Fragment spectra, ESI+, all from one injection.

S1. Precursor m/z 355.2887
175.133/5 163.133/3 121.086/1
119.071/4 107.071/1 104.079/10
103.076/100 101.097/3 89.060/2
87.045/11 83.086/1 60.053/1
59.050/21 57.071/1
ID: Ion C17H40NO6+, likely [M+NH4]+ of C17H36O6; structure open. The selected precursor is its M+1 isotope peak. (p = 0.78). RT = 1.6 min

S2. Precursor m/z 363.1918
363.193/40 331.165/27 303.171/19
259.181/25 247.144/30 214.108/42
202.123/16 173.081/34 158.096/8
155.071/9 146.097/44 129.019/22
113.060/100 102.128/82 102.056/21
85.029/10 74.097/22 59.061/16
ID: Likely Remifentanil Acid, CCC(=O)N(c1ccccc1)C1(C(=O)OC)CCN(CCC(=O)O)CC1 (C19H26N2O5, [M+H]+). (p = 0.82). RT = 1.7 min.
Annotated peaks: m/z 363.193 C19H27N2O5+ (precursor); m/z 331.165 C18H23N2O4+ (loss of CH4O); m/z 303.171 C17H23N2O3+ (loss of C2H4O2); m/z 259.181 C16H23N2O+ (loss of C3H4O4); m/z 247.144 C14H19N2O2+ (loss of C5H8O3); m/z 214.108 C10H16NO4+ (loss of C9H11NO); m/z 202.123 C13H16NO+ (loss of C6H11NO4); m/z 173.081 C8H13O4+ (loss of C11H14N2O); m/z 155.071 C8H11O3+; m/z 146.097 C10H12N+; m/z 129.019 C5H5O4+; m/z 113.060 C6H9O2+; m/z 102.128 C6H16N+; m/z 102.056 C4H8NO2+; m/z 85.029 C4H5O2+; m/z 74.097 C4H12N+; m/z 59.061 C2H7N2+
Structure candidates for C19H26N2O5 [M+H]+, most likely first: Remifentanil Acid, CCC(=O)N(c1ccccc1)C1(C(=O)OC)CCN(CCC(=O)O)CC1, p=0.82; other, p=0.18

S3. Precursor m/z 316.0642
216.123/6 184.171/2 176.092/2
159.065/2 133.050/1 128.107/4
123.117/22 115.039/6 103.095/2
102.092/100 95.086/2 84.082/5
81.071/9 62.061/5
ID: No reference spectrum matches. Candidate ion formulas, none certain: C10H15NNaO9+ (score 0.55, explains 86%). If right, neutral C10H15NO9, [M+Na]+. Assuming C10H15NNaO9+: main product ions: 115.039 C5H7O3+, 102.092 C5H12NO+, 84.082 C5H10N+, 81.071 C6H9+, 62.061 C2H8NO+. RT = 1.7 min

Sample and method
Source: Homo sapiens
Acquired on: Q-Exactive
Preparation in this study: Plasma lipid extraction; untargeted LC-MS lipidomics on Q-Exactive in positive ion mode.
Clinical group: early-stage lung cancer
Material: plasma
Method: positive mode LC-MS, Q-Exactive
Project: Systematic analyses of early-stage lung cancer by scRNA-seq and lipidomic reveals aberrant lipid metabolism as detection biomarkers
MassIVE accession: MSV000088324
